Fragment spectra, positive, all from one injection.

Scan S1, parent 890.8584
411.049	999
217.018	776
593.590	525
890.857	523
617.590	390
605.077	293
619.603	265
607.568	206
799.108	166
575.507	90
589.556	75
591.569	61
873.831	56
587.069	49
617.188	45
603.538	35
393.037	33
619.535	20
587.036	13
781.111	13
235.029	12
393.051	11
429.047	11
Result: Composition C57H112NO5+; not identified further. A better scan would help confirm this. Observed at 673 s.

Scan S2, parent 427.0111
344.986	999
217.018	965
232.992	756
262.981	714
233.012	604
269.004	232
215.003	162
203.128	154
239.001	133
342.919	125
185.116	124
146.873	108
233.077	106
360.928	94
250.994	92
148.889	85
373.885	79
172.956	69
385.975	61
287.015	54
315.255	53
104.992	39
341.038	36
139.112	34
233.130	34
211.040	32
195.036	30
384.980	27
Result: Formula candidates: C12H15N2O11S2+, score 0.10. Observed at 717 s.

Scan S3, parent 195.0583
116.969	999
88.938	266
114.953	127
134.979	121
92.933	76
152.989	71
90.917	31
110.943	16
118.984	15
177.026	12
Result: Reads as inorganic or metal-containing ion. Observed at 710 s.

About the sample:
Species: Mus musculus
Material: plasma
Treatment: western diet (maternal)
Method: QTOF positive mode
Time: 10.5 months of age
Title: Metabolomics Workbench ST000779 - GNPS - Lipidomics pilot project for mice exposure to bisphenol A and high fat diets
